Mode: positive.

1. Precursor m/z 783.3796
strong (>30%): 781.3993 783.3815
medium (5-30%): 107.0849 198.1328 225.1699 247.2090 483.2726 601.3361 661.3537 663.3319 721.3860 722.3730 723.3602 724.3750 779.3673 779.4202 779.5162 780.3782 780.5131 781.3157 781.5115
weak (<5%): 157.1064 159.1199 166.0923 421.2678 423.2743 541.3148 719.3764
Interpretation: Precursor loses C2H4O2 to 723.3602. Small ions: 107.0849 C8H11+. Eluted at 6.1 min.

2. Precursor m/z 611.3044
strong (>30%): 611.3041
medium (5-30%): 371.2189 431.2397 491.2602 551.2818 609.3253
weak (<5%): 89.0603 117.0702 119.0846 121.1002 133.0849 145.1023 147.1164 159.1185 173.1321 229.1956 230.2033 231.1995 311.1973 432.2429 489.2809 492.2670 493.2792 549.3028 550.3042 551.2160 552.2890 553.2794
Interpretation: Best ion formula, uncertain: C29H48NaO12+. This scan alone may not settle the call. (p = 0.88). Eluted at 6.0 min.
Peak assignments: 89.0603 C4H9O2+; 117.0702 C9H9+; 119.0846 C9H11+; 121.1002 C9H13+; 147.1164 C11H15+; 173.1321 C13H17+; 229.1956 C17H25+; 311.1973 C19H28NaO2+; 371.2189 C21H32NaO4+; 431.2397 C23H36NaO6+ (loss of C6H12O6); 492.2670 C25H41NaO8+•; 549.3028 C28H46NaO9+ (loss of CH2O3); 551.2818 C27H44NaO10+ (loss of C2H4O2); 611.3041 C29H48NaO12+ (precursor)

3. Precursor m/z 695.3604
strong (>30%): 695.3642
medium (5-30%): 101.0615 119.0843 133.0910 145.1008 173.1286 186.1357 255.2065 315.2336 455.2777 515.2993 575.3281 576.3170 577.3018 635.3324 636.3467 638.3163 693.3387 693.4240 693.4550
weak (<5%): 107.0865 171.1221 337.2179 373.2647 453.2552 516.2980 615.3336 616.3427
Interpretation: Best ion formula, uncertain: C36H55O13+. This scan alone may not settle the call. Eluted at 6.0 min.

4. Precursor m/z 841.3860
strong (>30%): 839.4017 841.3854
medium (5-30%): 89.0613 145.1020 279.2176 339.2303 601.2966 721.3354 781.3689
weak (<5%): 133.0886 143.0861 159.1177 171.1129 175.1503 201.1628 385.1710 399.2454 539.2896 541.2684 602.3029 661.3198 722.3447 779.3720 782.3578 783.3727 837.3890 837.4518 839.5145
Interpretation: Best ion formula, uncertain: C41H54N8NaO10+. This scan alone may not settle the call. (p = 0.76). Eluted at 6.1 min.
Peak assignments: 143.0861 C11H11+; 171.1129 C8H15N2O2+; 201.1628 C15H21+; 721.3354 C40H45N6O7+ (loss of CH9N2NaO3); 781.3689 C41H49N8O8+ (loss of H5NaO2); 782.3578 C40H51N6NaO9+•; 841.3854 C41H54N8NaO10+ (precursor)

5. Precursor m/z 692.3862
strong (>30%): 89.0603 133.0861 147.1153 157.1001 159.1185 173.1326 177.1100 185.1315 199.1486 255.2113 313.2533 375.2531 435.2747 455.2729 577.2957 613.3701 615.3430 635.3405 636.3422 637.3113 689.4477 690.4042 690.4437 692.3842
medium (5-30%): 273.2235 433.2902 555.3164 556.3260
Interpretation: Best ion formula, uncertain: C33H58NO14+. This scan alone may not settle the call. (p = 0.81). Eluted at 6.1 min.
Peak assignments: 89.0603 C4H9O2+; 157.1001 C12H13+; 173.1326 C13H17+; 185.1315 C14H17+; 199.1486 C15H19+; 255.2113 C19H27+; 313.2533 C22H33O+; 375.2531 C23H35O4+; 435.2747 C25H39O6+; 555.3164 C29H47O10+ (loss of C4H11NO4); 556.3260 C32H46NO7+ (loss of CH12O7); 692.3842 C33H58NO14+ (precursor)

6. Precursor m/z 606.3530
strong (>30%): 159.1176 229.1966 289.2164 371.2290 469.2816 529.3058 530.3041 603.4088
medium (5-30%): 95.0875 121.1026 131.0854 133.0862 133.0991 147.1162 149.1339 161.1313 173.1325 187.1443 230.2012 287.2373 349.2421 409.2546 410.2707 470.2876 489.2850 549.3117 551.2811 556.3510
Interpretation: Small ions: 173.1325 C13H17+, 161.1313 C12H17+, 147.1162 C11H15+, 131.0854 C10H11+. Eluted at 6.0 min.

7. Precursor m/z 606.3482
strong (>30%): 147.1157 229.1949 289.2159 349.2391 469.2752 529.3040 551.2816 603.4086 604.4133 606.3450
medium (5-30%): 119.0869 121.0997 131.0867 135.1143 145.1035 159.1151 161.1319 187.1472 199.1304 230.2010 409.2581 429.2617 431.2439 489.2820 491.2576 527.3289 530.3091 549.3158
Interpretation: Best ion formula, uncertain: C29H52NO12+. This scan alone may not settle the call. Eluted at 6.0 min.

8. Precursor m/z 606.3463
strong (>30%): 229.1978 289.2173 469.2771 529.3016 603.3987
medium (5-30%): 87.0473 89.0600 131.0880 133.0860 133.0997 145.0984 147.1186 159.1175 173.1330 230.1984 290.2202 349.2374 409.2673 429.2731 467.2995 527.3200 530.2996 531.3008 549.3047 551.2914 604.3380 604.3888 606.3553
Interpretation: Best ion formula, uncertain: C29H52NO12+. This scan alone may not settle the call. (p = 0.75). Eluted at 6.0 min.
Peak assignments: 89.0600 C4H9O2+; 159.1175 C12H15+; 173.1330 C13H17+; 289.2173 C19H29O2+; 349.2374 C21H33O4+; 429.2731 C22H39NO7+•; 467.2995 C26H43O7+ (loss of C3H9NO5); 469.2771 C25H41O8+ (loss of C4H11NO4); 527.3200 C28H47O9+ (loss of CH5NO3); 529.3016 C27H45O10+ (loss of C2H7NO2); 531.3008 C26H45NO10+•; 551.2914 C25H45NO12+•

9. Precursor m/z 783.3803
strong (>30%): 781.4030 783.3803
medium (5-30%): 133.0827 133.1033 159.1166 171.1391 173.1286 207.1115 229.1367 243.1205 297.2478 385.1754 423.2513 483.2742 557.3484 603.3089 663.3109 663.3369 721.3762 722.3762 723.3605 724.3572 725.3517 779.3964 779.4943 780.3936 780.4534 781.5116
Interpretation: Precursor loses C2H4O2 to 723.3605. Small ions: 159.1166 C12H15+. Eluted at 6.0 min.

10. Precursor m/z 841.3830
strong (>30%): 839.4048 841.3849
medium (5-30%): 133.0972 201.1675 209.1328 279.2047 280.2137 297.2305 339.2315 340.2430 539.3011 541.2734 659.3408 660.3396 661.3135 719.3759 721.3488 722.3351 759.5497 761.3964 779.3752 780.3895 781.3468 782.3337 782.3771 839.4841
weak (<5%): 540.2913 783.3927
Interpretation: Best ion formula, uncertain: C41H54N8NaO10+. This scan alone may not settle the call. (p = 0.78). Eluted at 6.0 min.
Peak assignments: 209.1328 C16H17+; 339.2315 C23H31O2+; 781.3468 C40H50N6NaO9+ (loss of CH4N2O); 782.3337 C40H49N5NaO10+ (loss of CH5N3); 782.3771 C41H50N8O8+•; 841.3849 C41H54N8NaO10+ (precursor)

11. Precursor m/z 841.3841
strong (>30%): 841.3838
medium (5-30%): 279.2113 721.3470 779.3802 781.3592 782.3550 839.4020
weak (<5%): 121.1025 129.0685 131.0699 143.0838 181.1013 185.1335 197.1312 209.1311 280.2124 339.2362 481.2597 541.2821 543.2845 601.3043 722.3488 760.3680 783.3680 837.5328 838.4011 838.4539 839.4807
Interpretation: Best ion formula, uncertain: C41H54N8NaO10+. This scan alone may not settle the call. (p = 0.78). Eluted at 6.0 min.
Peak assignments: 131.0699 C6H11O3+; 181.1013 C14H13+; 197.1312 C15H17+; 209.1311 C16H17+; 279.2113 C21H27+; 760.3680 C39H50N7O9+ (loss of C2H4NNaO); 781.3592 C39H50N8NaO8+ (loss of C2H4O2); 782.3550 C40H51N6NaO9+•; 783.3680 C40H52N6NaO9+ (loss of CH2N2O); 841.3838 C41H54N8NaO10+ (precursor)

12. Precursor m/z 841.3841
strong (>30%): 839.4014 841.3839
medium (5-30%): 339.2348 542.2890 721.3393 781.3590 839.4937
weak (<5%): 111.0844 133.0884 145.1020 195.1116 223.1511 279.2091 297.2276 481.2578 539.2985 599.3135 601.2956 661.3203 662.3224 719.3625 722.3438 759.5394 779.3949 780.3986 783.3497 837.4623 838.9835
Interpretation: Best ion formula, uncertain: C41H54N8NaO10+. This scan alone may not settle the call. Eluted at 6.0 min.

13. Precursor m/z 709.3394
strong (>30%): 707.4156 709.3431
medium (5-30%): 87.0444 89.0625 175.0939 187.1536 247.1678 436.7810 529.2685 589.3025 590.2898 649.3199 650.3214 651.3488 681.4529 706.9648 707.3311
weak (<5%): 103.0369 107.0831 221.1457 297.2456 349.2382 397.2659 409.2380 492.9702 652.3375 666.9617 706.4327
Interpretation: Best ion formula, uncertain: C34H54NaO14+. This scan alone may not settle the call. Eluted at 6.0 min.

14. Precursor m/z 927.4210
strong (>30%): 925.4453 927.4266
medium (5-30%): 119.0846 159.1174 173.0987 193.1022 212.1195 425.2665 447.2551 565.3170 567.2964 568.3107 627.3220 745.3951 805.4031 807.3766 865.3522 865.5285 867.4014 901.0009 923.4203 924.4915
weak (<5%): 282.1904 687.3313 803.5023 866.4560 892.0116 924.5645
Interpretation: Precursor loses C2H4O2 to 867.4014. Small ions: 159.1174 C12H15+, 119.0846 C9H11+. Eluted at 6.0 min.

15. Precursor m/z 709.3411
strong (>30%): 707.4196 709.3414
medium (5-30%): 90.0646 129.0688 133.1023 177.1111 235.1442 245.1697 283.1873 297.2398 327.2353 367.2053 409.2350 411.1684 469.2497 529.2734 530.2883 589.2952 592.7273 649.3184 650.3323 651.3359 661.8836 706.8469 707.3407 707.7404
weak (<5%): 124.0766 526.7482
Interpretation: Best ion formula, uncertain: C34H54NaO14+. This scan alone may not settle the call. Eluted at 6.1 min.

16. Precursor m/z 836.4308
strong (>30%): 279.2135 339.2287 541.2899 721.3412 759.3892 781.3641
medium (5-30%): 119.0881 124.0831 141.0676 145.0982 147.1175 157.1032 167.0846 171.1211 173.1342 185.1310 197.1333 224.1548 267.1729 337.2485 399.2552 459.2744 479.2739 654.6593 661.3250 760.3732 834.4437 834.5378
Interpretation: Small ions: 147.1175 C11H15+. Eluted at 6.0 min.

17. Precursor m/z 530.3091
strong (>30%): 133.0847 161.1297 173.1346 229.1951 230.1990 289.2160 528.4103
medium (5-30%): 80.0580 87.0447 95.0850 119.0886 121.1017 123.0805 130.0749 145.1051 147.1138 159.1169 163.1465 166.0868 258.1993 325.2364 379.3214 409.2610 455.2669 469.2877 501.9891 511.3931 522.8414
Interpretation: Best ion formula, uncertain: C28H45NNaO7+. (p = 0.60). Eluted at 6.0 min.
Peak assignments: 87.0447 C4H7O2+; 95.0850 C7H11+; 121.1017 C9H13+; 123.0805 C8H11O+; 159.1169 C12H15+; 166.0868 C9H12NO2+; 229.1951 C17H25+; 289.2160 C19H29O2+; 379.3214 C24H43O3+ (loss of C4H2NNaO4); 409.2610 C26H35NO3+•

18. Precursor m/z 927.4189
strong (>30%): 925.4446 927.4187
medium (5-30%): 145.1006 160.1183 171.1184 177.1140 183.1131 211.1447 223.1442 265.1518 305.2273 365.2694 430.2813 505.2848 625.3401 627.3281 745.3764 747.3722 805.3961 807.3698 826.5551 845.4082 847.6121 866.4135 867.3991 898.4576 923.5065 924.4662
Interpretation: Precursor loses C2H4O2 to 867.3991. Small ions: 145.1006 C11H13+. Eluted at 6.0 min.

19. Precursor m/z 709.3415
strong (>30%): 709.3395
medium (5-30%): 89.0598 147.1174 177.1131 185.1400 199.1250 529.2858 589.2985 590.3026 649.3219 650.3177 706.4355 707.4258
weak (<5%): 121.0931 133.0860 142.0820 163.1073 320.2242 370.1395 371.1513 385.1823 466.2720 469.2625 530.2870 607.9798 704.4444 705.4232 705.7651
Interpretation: Best ion formula, uncertain: C34H54NaO14+. Eluted at 6.0 min.

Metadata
Source: Homo sapiens
Instrument: maXis
Study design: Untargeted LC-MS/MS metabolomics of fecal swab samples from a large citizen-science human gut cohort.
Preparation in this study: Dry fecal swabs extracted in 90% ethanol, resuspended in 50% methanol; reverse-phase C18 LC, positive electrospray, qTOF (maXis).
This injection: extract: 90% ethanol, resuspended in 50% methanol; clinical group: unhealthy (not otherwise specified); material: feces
Project: AmericanGut3K dataset
Tags: Fecal
